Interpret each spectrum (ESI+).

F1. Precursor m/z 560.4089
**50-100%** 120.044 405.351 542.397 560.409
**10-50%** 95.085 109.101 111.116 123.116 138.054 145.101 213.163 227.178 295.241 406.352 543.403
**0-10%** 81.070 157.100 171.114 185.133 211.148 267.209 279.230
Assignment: Ion formula probably C37H54NO3+. (p = 0.78). Retention 7.8 min.
Ranked candidates for C37H53NO3 [M+H]+: Debenzoylzucchini factor B, CC1(CO)CCC2(C)CCC3(C)C4=CCC5C(C)(CCC(OC(=O)c6ccc(N)cc6)C5(C)C)C4=CCC3(C)C2C1 0.10 | none of these 0.90
Peak formulas, by exact mass: 81.070 C6H9+ | 95.085 C7H11+ | 109.101 C8H13+ | 111.116 C8H15+ | 120.044 C7H6NO+ | 123.116 C9H15+ | 138.054 C7H8NO2+ | 145.101 C11H13+ | 157.100 C12H13+ | 185.133 C14H17+ | 211.148 C16H19+ | 213.163 C16H21+ | 227.178 C17H23+ | 267.209 C20H27+ | 279.230 C18H31O2+ | 295.241 C22H31+ | 405.351 C30H45+ (C7H9NO3 lost) | 542.397 C37H52NO2+ (H2O lost) | 560.409 C37H54NO3+ precursor

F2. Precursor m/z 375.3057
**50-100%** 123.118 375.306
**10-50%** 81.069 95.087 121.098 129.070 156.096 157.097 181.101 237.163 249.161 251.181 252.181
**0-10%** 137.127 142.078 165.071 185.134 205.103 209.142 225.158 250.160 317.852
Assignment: Low-mass fragments fit 129.070 C10H9+, 81.069 C6H9+. No formula scored well. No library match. Retention 7.9 min.

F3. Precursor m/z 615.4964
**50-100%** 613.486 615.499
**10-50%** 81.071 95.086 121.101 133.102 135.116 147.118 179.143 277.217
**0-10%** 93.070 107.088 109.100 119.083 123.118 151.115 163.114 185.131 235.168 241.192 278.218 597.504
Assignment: Ion formula probably C39H67O5+. Retention 7.9 min.

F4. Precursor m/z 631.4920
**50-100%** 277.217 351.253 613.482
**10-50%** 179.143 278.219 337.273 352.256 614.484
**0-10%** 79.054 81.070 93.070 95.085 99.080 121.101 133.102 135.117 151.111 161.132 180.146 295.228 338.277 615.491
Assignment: Likely formula C39H66O6 ([M+H]+, ion C39H67O6+). (p = 0.91). Retention 7.9 min.
Peak formulas, by exact mass: 81.070 C6H9+ | 93.070 C7H9+ | 95.085 C7H11+ | 99.080 C6H11O+ | 121.101 C9H13+ | 135.117 C10H15+ | 151.111 C10H15O+ | 161.132 C12H17+ | 179.143 C12H19O+ | 277.217 C18H29O2+ | 295.228 C18H31O3+ | 337.273 C21H37O3+ | 351.253 C21H35O4+ | 613.482 C39H65O5+ (H2O lost)

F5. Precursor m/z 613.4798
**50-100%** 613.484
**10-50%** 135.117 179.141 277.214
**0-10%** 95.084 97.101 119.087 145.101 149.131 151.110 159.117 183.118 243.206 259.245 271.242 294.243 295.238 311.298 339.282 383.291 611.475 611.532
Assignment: Ion formula probably C39H65O5+. This ion alone may not settle the call. Retention 7.9 min.

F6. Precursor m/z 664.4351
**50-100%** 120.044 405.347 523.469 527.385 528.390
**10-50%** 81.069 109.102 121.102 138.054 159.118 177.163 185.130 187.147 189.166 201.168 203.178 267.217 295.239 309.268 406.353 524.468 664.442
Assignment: Ion formula probably C44H58NO4+. A better scan would help confirm this. Retention 7.9 min.

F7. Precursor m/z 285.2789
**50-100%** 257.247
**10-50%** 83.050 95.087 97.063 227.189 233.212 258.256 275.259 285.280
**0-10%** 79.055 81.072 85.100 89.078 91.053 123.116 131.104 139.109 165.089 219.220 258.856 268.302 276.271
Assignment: [M+H]+ of C18H36O2; a weak lead is ethyl hexadecanoate, CCCCCCCCCCCCCCCC(=O)OCC or something close to it. (p = 0.56). Retention 8.0 min.
Ranked candidates for C18H36O2 [M+H]+: ethyl hexadecanoate, CCCCCCCCCCCCCCCC(=O)OCC 0.56 | stearic acid, CCCCCCCCCCCCCCCCCC(=O)O 0.04 | none of these 0.40
Peak formulas, by exact mass: 79.055 C6H7+ | 123.116 C9H15+ (C9H22O2 lost) | 257.247 C16H33O2+ (C2H4 lost) | 285.280 C18H37O2+ precursor

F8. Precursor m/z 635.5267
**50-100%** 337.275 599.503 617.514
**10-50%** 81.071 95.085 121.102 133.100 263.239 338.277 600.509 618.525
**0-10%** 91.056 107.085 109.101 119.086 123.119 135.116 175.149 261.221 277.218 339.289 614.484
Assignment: Ion formula probably C39H71O6+. Retention 8.0 min.
Peak formulas, by exact mass: 81.071 C6H9+ | 95.085 C7H11+ | 107.085 C8H11+ | 109.101 C8H13+ | 119.086 C9H11+ | 133.100 C10H13+ | 135.116 C10H15+ | 175.149 C13H19+ | 261.221 C18H29O+ | 337.275 C21H37O3+ | 339.289 C21H39O3+ | 599.503 C39H67O4+ (2 H2O lost) | 600.509 C39H68O4+• | 617.514 C39H69O5+ (H2O lost)

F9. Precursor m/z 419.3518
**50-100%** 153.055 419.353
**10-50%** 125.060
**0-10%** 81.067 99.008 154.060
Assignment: Low-mass fragments fit 153.055 C8H9O3+, 125.060 C7H9O2+. No formula scored well. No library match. Retention 8.1 min.

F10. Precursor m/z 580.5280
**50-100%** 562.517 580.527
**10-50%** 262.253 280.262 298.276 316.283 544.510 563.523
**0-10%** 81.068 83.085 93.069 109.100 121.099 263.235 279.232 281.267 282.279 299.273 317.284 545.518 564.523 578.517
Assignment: A weak lead: Cer 36:2;O3, C36H69NO4, [M+H]+. (p = 0.50). Retention 8.1 min.
Peak formulas, by exact mass: 262.253 C18H32N+ | 263.235 C18H31O+ | 280.262 C18H34NO+ | 282.279 C18H36NO+ | 299.273 C22H35+ | 316.283 C18H38NO3+ | 544.510 C36H66NO2+ (2 H2O lost) | 562.517 C36H68NO3+ (H2O lost) | 580.527 C36H70NO4+ precursor

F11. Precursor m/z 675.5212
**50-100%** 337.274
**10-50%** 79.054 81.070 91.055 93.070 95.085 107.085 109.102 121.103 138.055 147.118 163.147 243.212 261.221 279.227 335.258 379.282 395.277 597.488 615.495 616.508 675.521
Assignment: Low-mass fragments fit 163.147 C12H19+, 138.055 C7H8NO2+, 109.102 C8H13+, 95.085 C7H11+, 93.070 C7H9+, 91.055 C7H7+, 81.070 C6H9+, 79.054 C6H7+. No formula scored well. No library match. Retention 8.3 min.

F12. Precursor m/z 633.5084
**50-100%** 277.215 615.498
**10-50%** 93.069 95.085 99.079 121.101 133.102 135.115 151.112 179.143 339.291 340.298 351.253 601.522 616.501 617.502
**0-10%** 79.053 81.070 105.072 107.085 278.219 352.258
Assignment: Ion formula probably C39H69O6+. Retention 8.3 min.
Peak formulas, by exact mass: 81.070 C6H9+ | 93.069 C7H9+ | 95.085 C7H11+ | 99.079 C6H11O+ | 107.085 C8H11+ | 121.101 C9H13+ | 151.112 C10H15O+ | 179.143 C12H19O+ | 277.215 C18H29O2+ | 351.253 C21H35O4+ | 615.498 C39H67O5+ (H2O lost)

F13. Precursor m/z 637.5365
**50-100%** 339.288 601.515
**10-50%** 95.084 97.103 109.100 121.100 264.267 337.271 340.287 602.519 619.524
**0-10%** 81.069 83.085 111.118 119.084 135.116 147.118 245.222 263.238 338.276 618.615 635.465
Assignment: Ion formula probably C39H73O6+. Retention 8.4 min.
Peak formulas, by exact mass: 81.069 C6H9+ | 83.085 C6H11+ | 95.084 C7H11+ | 111.118 C8H15+ | 121.100 C9H13+ | 135.116 C10H15+ | 337.271 C21H37O3+ | 339.288 C21H39O3+ | 601.515 C39H69O4+ (2 H2O lost) | 619.524 C39H71O5+ (H2O lost)

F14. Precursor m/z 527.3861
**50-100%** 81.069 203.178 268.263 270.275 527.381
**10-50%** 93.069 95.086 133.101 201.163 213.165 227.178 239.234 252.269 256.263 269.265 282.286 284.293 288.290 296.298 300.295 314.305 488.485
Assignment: Low-mass fragments fit 133.101 C10H13+, 95.086 C7H11+, 93.069 C7H9+. No formula scored well. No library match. Retention 8.9 min.

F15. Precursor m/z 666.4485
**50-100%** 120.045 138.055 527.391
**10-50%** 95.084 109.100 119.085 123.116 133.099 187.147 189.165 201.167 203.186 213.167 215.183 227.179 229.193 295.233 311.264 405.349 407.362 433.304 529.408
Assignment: Low-mass fragments fit 119.085 C9H11+, 109.100 C8H13+. No formula scored well. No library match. Retention 9.1 min.

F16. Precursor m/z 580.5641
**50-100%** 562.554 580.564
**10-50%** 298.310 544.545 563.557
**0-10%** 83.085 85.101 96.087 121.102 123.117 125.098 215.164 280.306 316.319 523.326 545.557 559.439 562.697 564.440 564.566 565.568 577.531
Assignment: A weak lead: Cer 37:1;O2, C37H73NO3, [M+H]+. (p = 0.57). Retention 9.4 min.
Peak formulas, by exact mass: 83.085 C6H11+ | 85.101 C6H13+ | 121.102 C9H13+ | 298.310 C19H40NO+ | 316.319 C19H42NO2+ | 544.545 C37H70NO+ (2 H2O lost) | 562.554 C37H72NO2+ (H2O lost) | 580.564 C37H74NO3+ precursor

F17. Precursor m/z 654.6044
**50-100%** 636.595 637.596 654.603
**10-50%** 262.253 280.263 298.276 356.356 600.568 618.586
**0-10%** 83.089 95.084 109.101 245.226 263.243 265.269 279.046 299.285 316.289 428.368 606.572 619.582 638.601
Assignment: A weak lead: Cer 40:1;O4, C40H79NO5, [M+H]+. A better scan would help confirm this. (p = 0.54). Retention 9.7 min.
Peak formulas, by exact mass: 109.101 C8H13+ | 245.226 C18H29+ | 262.253 C18H32N+ | 280.263 C18H34NO+ | 636.595 C40H78NO4+ (H2O lost) | 654.603 C40H80NO5+ precursor

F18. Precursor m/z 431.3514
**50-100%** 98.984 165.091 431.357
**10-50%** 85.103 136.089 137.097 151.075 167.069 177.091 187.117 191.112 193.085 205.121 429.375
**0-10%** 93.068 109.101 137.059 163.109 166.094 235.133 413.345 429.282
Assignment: Low-mass fragments fit 137.097 C9H13O+, 109.101 C8H13+. No formula scored well. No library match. Retention 10.0 min.

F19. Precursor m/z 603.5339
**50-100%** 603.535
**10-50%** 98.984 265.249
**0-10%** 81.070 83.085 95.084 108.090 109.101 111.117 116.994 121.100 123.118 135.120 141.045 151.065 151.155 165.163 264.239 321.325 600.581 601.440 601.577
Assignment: Ion formula probably C39H71O4+. Retention 10.0 min.

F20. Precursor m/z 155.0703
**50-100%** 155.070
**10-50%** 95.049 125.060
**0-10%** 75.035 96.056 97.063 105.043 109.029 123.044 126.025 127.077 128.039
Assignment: Likely formula C8H10O3 ([M+H]+, ion C8H11O3+). (p = 0.85). Retention 10.1 min.
Ranked candidates for C8H10O3 [M+H]+: 4,10-dioxatricyclo[5.2.1.02,6]decan-8-one, O=C1CC2OC1C1COCC21 0.11 | 5-methoxy-3-methyl-7-oxabicyclo[4.1.0]hept-3-en-2-one, COC1C=C(C)C(=O)C2OC12 0.07 | 2-(hydroxymethyl)-3,5-dimethylpyran-4-one, Cc1coc(CO)c(C)c1=O 0.05 | 5-methoxy-1,3,3a,6a-tetrahydrocyclopenta[c]furan-4-one, COC1=CC2COCC2C1=O 0.03 | none of these 0.74
Peak formulas, by exact mass: 95.049 C6H7O+ (C2H4O2 lost) | 109.029 C6H5O2+ (C2H6O lost) | 123.044 C7H7O2+ (CH4O lost) | 125.060 C7H9O2+ (CH2O lost) | 155.070 C8H11O3+ precursor

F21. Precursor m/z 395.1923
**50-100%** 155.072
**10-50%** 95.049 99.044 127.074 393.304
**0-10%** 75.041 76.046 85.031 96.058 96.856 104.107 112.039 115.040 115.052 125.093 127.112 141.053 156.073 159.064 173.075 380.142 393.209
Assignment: Low-mass fragments fit 127.112 C8H15O+, 115.040 C5H7O3+, 112.039 C5H6NO2+, 104.107 C5H14NO+. No formula scored well. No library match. Retention 10.1 min.

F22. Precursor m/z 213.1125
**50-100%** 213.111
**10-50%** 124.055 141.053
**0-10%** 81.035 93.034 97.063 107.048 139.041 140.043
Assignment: Ion formula probably C11H17O4+. A better scan would help confirm this. Retention 10.1 min.

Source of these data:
Source: Homo sapiens
MS platform: maXis
Material: feces (swab extract)
Extract: 90% ethanol
Title: AMG 500 09202016
Keywords: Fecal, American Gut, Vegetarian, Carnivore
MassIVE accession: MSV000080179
